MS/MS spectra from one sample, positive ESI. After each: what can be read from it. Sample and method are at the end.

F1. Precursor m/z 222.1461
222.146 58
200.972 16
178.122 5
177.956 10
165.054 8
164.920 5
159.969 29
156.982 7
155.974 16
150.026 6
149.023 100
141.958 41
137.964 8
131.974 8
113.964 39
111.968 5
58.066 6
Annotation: Likely inorganic or metal-containing ion. This scan alone may not settle the call. RT = 205 s

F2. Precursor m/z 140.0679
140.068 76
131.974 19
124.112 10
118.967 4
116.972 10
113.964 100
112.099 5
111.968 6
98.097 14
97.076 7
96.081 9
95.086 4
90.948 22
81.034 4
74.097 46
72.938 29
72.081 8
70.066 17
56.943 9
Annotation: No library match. No formula scored well. Small ions: 72.081 C4H10N+. RT = 206 s

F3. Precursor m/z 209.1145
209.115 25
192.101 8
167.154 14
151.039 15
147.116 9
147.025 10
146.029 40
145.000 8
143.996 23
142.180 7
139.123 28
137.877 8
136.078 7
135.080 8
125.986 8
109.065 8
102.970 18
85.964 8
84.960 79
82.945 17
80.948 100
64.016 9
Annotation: Composition C10H18NaO3+; not identified further. This ion alone may not settle the call. Much of the strong signal is not assigned to this ion. RT = 205 s

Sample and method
Sample origin: Homo sapiens
Instrument: Q Exactive
Material: blood plasma
Dataset: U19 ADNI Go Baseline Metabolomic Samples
